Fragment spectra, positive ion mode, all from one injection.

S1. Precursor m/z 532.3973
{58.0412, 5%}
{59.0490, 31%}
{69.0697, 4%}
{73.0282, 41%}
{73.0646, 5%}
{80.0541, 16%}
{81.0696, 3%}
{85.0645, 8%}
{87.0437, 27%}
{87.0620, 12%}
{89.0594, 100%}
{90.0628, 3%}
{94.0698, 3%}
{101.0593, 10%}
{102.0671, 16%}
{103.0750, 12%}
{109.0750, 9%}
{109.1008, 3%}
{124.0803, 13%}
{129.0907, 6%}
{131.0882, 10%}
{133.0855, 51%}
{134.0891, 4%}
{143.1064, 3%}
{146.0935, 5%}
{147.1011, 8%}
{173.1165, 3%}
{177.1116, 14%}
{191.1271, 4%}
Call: Low-mass fragments fit 147.1011 C7H15O3+, 129.0907 C7H13O2+, 103.0750 C5H11O2+, 101.0593 C5H9O2+, 89.0594 C4H9O2+, 87.0437 C4H7O2+, 85.0645 C5H9O+, 73.0646 C4H9O+, 73.0282 C3H5O2+, 59.0490 C3H7O+. Elutes at 28.7 min.

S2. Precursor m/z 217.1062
{55.0541, 8%} <C4H7+>
{57.0697, 19%} <C4H9+>
{69.0697, 10%} <C5H9+>
{71.0489, 15%} <C4H7O+>
{72.0441, 18%}
{73.0282, 6%} <C3H5O2+>
{73.0646, 13%} <C4H9O+>
{89.0594, 16%} <C4H9O2+>
{90.0546, 18%}
{95.0852, 7%} <C7H11+>
{101.0594, 14%} <C5H9O2+>
{105.0694, 14%} <C8H9+>
{107.0851, 10%} <C8H11+>
{111.0437, 45%} <C6H7O2+>
{119.0852, 13%} <C9H11+ loss of CH6O5>
{127.1115, 7%} <C8H15O+ loss of C2H2O4>
{129.0542, 13%} <C6H9O3+ loss of C4H8O2>
{143.0849, 16%}
{145.1008, 11%}
{145.9660, 7%}
{155.0698, 72%} <C8H11O3+ loss of C2H6O2>
{157.0855, 7%} <C8H13O3+ loss of C2H4O2>
{157.1008, 18%}
{159.1165, 19%}
{161.0955, 12%}
{170.1534, 55%}
{171.1569, 9%}
{173.0803, 100%} <C8H13O4+ loss of C2H4O>
{173.1322, 6%}
{174.0839, 6%}
{175.1111, 8%}
{189.1638, 6%}
{194.9698, 7%}
{199.0958, 11%} <C10H15O4+ loss of H2O>
{199.1476, 44%}
{217.1062, 88%} <precursor>
Call: Best ion formula, uncertain: C10H17O5+. Estimated probability 0.79. Elutes at 28.7 min.
Ranked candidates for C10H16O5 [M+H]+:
  0.13 Lactone G (AA-DEG), O=C1CCCCC(=O)OCCOCCO1
  0.87 other

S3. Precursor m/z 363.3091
{57.0697, 38%} <C4H9+>
{59.0490, 8%} <C3H7O+>
{69.0697, 5%} <C5H9+>
{71.0853, 30%} <C5H11+>
{73.0645, 5%} <C4H9O+>
{74.0962, 20%}
{85.1009, 23%} <C6H13+>
{89.0594, 100%}
{99.1164, 3%}
{107.0700, 8%} <C4H11O3+>
{133.0855, 33%}
{151.0960, 26%} <C6H15O4+>
{177.1118, 5%}
{195.0599, 4%}
{195.1224, 8%} <C8H19O5+>
{318.7913, 4%}
{354.1727, 3%}
Call: Tentatively 2-[2-[2-[2-(5-methylundecoxy)ethoxy]ethoxy]ethoxy]ethanol, CCCCCCC(C)CCCCOCCOCCOCCOCCO or a related isomer (C20H42O5, [M+H]+). Class: Organooxygen compounds. Estimated probability 0.52. Elutes at 28.7 min.
Ranked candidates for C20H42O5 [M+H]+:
  0.30 3,6,9,12-Tetraoxatetracosan-1-ol, CCCCCCCCCCCCOCCOCCOCCOCCO
  0.07 2-[2-[2-[2-(3-methylundecoxy)ethoxy]ethoxy]ethoxy]ethanol, CCCCCCCCC(C)CCOCCOCCOCCOCCO
  0.06 2-[2-[2-[2-(5-methylundecoxy)ethoxy]ethoxy]ethoxy]ethanol, CCCCCCC(C)CCCCOCCOCCOCCOCCO
  0.03 2-[2-[2-[2-(4-methylundecoxy)ethoxy]ethoxy]ethoxy]ethanol, CCCCCCCC(C)CCCOCCOCCOCCOCCO
  0.54 other

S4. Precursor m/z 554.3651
{59.0489, 24%} <C3H7O+>
{65.0489, 5%}
{69.0697, 4%}
{73.0281, 39%} <C3H5O2+>
{73.0644, 7%} <C4H9O+>
{80.0541, 13%}
{81.0696, 4%}
{85.0645, 8%} <C5H9O+>
{87.0437, 31%} <C4H7O2+>
{87.0619, 16%}
{87.0802, 3%}
{89.0593, 100%}
{90.0626, 4%}
{94.0697, 5%}
{101.0592, 12%} <C5H9O2+>
{102.0671, 16%}
{103.0749, 7%} <C5H11O2+>
{109.0748, 12%}
{117.0905, 4%} <C6H13O2+>
{124.0802, 10%}
{129.0906, 8%} <C7H13O2+>
{131.0701, 4%}
{131.0880, 11%}
{133.0854, 54%}
{134.0889, 4%}
{146.0932, 7%}
{147.1011, 9%} <C7H15O3+>
{173.1165, 5%} <C9H17O3+>
{177.1114, 14%}
{191.1273, 3%}
Call: Best ion formula, uncertain: C30H52NO8+. Estimated probability 0.53. Elutes at 28.7 min.

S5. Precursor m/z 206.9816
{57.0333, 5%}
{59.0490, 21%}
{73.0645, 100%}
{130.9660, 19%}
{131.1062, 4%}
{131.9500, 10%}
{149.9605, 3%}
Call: No annotation. Elutes at 28.7 min.

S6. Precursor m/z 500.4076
{59.0489, 38%} <C3H7O+>
{69.0696, 23%} <C5H9+>
{73.0282, 44%} <C3H5O2+>
{80.0542, 17%}
{81.0696, 30%} <C6H9+>
{83.0854, 8%} <C6H11+>
{85.0646, 13%} <C5H9O+>
{87.0438, 28%} <C4H7O2+>
{87.0620, 17%}
{89.0593, 100%}
{93.0696, 16%} <C7H9+>
{95.0852, 18%} <C7H11+>
{101.0595, 11%} <C5H9O2+>
{102.0671, 14%}
{103.0749, 13%} <C5H11O2+>
{105.0696, 12%} <C8H9+>
{107.0850, 21%} <C8H11+>
{109.1007, 26%} <C8H13+>
{119.0851, 22%} <C9H11+>
{121.1009, 17%} <C9H13+>
{123.1163, 15%} <C9H15+>
{124.0802, 10%}
{125.0958, 9%} <C8H13O+>
{127.1114, 12%} <C8H15O+>
{133.0855, 62%}
{135.1163, 15%} <C10H15+>
{137.1321, 8%} <C10H17+>
{145.1007, 11%} <C11H13+>
{147.1164, 13%} <C11H15+>
{149.1320, 12%} <C11H17+>
{159.1163, 10%} <C12H15+>
{161.1320, 10%} <C12H17+>
{177.1116, 10%}
{201.1633, 11%} <C15H21+>
{203.1788, 12%} <C15H23+>
{299.0607, 15%}
Call: C32H54NO3+; most likely C32H50O3 as [M+NH4]+. No structure assigned. Estimated probability 0.87. Elutes at 28.7 min.

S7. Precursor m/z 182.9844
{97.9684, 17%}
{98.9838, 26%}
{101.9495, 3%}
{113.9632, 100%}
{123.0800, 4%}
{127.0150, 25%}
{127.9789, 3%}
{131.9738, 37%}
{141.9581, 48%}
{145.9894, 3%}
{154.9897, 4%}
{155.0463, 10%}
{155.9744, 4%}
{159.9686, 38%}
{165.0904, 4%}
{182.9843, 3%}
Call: Reads as iron adduct ion (FeC5H7N2O2+). Estimated probability 0.93. Elutes at 28.8 min.

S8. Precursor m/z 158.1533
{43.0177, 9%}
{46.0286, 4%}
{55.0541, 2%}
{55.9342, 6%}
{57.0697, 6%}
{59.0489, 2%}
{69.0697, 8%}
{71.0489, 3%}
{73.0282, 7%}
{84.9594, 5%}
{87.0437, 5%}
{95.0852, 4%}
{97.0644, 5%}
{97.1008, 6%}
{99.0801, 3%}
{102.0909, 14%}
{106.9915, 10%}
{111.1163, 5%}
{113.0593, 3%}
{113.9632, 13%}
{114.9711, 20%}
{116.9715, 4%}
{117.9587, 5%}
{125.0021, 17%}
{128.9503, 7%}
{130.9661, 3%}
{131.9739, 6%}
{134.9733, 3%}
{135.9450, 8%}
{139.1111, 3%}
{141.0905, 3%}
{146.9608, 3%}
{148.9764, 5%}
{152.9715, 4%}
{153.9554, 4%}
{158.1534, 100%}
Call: C9H20NO+; most likely C9H19NO as [M+H]+. No structure assigned. Elutes at 28.8 min.

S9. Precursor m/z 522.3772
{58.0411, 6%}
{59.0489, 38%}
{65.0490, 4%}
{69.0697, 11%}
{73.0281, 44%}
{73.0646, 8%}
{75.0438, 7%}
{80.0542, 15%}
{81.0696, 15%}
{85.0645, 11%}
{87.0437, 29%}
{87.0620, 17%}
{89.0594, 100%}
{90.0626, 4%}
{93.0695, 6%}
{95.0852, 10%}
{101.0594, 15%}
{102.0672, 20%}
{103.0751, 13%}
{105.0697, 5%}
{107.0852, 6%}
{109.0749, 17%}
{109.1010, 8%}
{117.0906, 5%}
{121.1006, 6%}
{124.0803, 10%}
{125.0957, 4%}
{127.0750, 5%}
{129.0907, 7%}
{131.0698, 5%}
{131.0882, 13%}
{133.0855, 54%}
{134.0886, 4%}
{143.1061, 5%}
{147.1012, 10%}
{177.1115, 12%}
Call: Candidate ion formulas, none certain: C30H52NO6+ 0.60. Assuming C30H52NO6+: peaks explained: 147.1012 C7H15O3+, 143.1061 C8H15O2+, 131.0698 C6H11O3+, 129.0907 C7H13O2+, 127.0750 C7H11O2+, 125.0957 C8H13O+, 121.1006 C9H13+, 117.0906 C6H13O2+, 109.1010 C8H13+, 107.0852 C8H11+, 105.0697 C8H9+, 103.0751 C5H11O2+, 101.0594 C5H9O2+, 95.0852 C7H11+, 93.0695 C7H9+, 87.0437 C4H7O2+, 85.0645 C5H9O+, 81.0696 C6H9+, 75.0438 C3H7O2+, 73.0646 C4H9O+, 73.0281 C3H5O2+, 69.0697 C5H9+, 59.0489 C3H7O+. Elutes at 28.8 min.

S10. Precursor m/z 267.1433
{57.0697, 6%} <C4H9+>
{59.0490, 8%} <C3H7O+>
{69.0697, 8%} <C5H9+>
{71.0490, 9%} <C4H7O+>
{73.0282, 100%} <C3H5O2+>
{81.0695, 6%} <C6H9+>
{83.0853, 4%} <C6H11+>
{87.0437, 4%}
{89.0594, 36%} <C4H9O2+>
{95.0851, 6%} <C7H11+>
{98.9838, 19%}
{99.0801, 4%}
{101.0594, 3%}
{107.0700, 3%}
{107.0851, 8%} <C8H11+>
{109.0644, 4%} <C7H9O+>
{109.1008, 6%} <C8H13+>
{121.1010, 5%} <C9H13+>
{123.0801, 6%} <C8H11O+>
{125.0957, 6%} <C8H13O+>
{127.0749, 5%} <C7H11O2+>
{133.0855, 20%}
{133.1006, 6%}
{135.0803, 4%}
{135.1165, 4%}
{137.0958, 4%} <C9H13O+>
{147.1162, 5%}
{165.0909, 4%}
{173.1319, 4%}
{191.1422, 6%}
{195.1221, 23%} <C8H19O5+ loss of C3H4O2>
{223.1170, 3%}
{233.1528, 7%}
{245.0459, 6%}
{249.1476, 6%}
{251.1635, 5%}
Call: C11H23O7+; most likely C11H22O7 as [M+H]+. No structure assigned. Estimated probability 0.81. Elutes at 28.8 min.

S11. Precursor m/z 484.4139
{57.0333, 15%} <C3H5O+>
{58.0413, 10%}
{59.0489, 65%} <C3H7O+>
{69.0696, 27%} <C5H9+>
{73.0282, 37%} <C3H5O2+>
{80.0542, 16%}
{81.0695, 29%} <C6H9+>
{83.0852, 8%} <C6H11+>
{85.0645, 15%} <C5H9O+>
{87.0437, 32%} <C4H7O2+>
{87.0619, 10%}
{87.0803, 8%} <C5H11O+>
{89.0593, 100%}
{93.0696, 11%} <C7H9+>
{95.0851, 12%} <C7H11+>
{99.0801, 17%} <C6H11O+>
{101.0595, 22%} <C5H9O2+>
{102.0672, 12%}
{103.0751, 8%} <C5H11O2+>
{107.0850, 12%} <C8H11+>
{109.0749, 11%}
{109.1009, 21%} <C8H13+>
{117.0907, 16%} <C6H13O2+>
{119.0850, 11%} <C9H11+>
{121.1006, 10%} <C9H13+>
{123.1166, 9%} <C9H15+>
{129.0907, 8%} <C7H13O2+>
{133.0854, 46%}
{133.1009, 15%}
{137.1319, 9%} <C10H17+>
{147.1017, 9%}
{147.1162, 11%} <C11H15+>
{159.1160, 9%} <C12H15+>
{161.1320, 9%} <C12H17+>
{443.1533, 10%}
{466.4038, 7%} <C32H52NO+ loss of H2O>
Call: Best ion formula, uncertain: C32H54NO2+. This ion alone may not settle the call. Estimated probability 0.71. Elutes at 28.8 min.

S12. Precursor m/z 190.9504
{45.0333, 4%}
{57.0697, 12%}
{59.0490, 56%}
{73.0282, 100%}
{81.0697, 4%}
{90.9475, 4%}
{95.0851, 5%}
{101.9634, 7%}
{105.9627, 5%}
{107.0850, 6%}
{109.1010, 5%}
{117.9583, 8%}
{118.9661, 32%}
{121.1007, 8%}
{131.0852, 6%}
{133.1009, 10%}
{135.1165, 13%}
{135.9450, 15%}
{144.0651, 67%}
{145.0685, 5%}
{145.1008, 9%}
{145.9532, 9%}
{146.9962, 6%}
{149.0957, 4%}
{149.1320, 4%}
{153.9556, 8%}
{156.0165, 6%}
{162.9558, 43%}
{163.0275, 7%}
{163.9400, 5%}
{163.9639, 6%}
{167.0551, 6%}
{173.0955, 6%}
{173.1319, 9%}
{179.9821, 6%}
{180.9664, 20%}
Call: Neutral losses: CO to 162.9558. Elutes at 28.8 min.

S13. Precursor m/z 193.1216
{46.0650, 44%}
{55.0541, 4%} <C4H7+>
{57.0333, 9%} <C3H5O+>
{57.0697, 21%} <C4H9+>
{59.0490, 100%} <C3H7O+>
{69.0697, 5%} <C5H9+>
{73.0282, 10%} <C3H5O2+>
{81.0696, 7%} <C6H9+>
{84.9594, 5%}
{87.0437, 9%} <C4H7O2+>
{93.0696, 10%} <C7H9+>
{95.0853, 10%} <C7H11+ loss of C5H6O2>
{105.0696, 7%} <C8H9+ loss of C4H8O2>
{107.0852, 10%} <C8H11+ loss of C4H6O2>
{107.9595, 5%}
{109.0644, 10%} <C7H9O+ loss of C5H8O>
{109.1008, 9%} <C8H13+ loss of C4H4O2>
{119.0853, 9%} <C9H11+ loss of C3H6O2>
{121.1009, 4%} <C9H13+ loss of C3H4O2>
{123.0801, 4%} <C8H11O+ loss of C4H6O>
{123.1165, 5%} <C9H15+ loss of C3H2O2>
{133.1008, 23%}
{135.0800, 4%} <C9H11O+ loss of C3H6O>
{135.1164, 24%} <C10H15+ loss of C2H2O2>
{137.0593, 10%} <C8H9O2+ loss of C4H8>
{137.0957, 5%} <C9H13O+ loss of C3H4O>
{146.9962, 7%}
{147.0802, 6%} <C10H11O+ loss of C2H6O>
{147.1166, 16%} <C11H15+ loss of CH2O2>
{149.1323, 5%} <C11H17+ loss of CO2>
{151.1114, 6%} <C10H15O+ loss of C2H2O>
{165.1271, 6%} <C11H17O+ loss of CO>
{167.0553, 11%}
{175.1113, 13%} <C12H15O+ loss of H2O>
{175.1476, 26%}
{193.1217, 90%} <precursor>
Call: C12H17O2+; most likely C12H16O2 as [M+H]+. No structure assigned. Estimated probability 0.87. Elutes at 28.8 min.

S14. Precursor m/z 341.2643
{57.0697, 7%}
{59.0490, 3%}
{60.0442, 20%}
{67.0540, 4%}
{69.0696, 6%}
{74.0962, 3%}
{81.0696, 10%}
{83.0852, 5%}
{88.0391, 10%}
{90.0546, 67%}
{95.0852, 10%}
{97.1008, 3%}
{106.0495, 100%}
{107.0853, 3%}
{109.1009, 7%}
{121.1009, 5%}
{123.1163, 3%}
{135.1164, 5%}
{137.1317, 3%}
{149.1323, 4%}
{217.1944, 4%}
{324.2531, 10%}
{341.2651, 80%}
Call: The ion is C18H38NaO4+. This ion alone may not settle the call. Much of the strong signal is not assigned to this ion. Elutes at 28.8 min.

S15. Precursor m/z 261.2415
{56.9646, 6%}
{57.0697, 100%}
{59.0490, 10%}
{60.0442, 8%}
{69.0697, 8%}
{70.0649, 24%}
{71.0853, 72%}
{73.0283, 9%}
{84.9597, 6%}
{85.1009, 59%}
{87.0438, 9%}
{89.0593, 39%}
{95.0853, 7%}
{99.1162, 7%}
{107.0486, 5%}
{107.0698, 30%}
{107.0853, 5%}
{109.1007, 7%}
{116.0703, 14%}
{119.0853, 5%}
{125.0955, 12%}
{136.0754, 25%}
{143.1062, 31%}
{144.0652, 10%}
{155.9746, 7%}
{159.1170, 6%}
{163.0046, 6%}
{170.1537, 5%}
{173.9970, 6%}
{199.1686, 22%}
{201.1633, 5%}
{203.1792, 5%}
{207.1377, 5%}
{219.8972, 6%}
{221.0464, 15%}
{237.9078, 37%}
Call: Low-mass fragments fit 107.0698 C4H11O3+, 99.1162 C7H15+, 89.0593 C4H9O2+, 85.1009 C6H13+, 71.0853 C5H11+, 60.0442 C2H6NO+, 59.0490 C3H7O+, 57.0697 C4H9+. Elutes at 28.8 min.

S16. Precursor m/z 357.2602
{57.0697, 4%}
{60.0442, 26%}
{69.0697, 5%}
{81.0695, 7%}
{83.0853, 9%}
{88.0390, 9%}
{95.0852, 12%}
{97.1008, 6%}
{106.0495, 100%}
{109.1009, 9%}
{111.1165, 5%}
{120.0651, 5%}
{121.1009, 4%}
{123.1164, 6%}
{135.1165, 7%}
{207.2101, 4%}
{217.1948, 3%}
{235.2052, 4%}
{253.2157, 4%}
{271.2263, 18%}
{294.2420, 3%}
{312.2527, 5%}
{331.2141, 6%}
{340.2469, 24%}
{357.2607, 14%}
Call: The ion is C18H38NaO5+. This ion alone may not settle the call. Much of the strong signal is not assigned to this ion. Elutes at 28.8 min.

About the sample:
Species: Archangium primigenium
MS platform: Orbitrap Fusion
Sample metadata: method: Orbitrap Fusion
Project: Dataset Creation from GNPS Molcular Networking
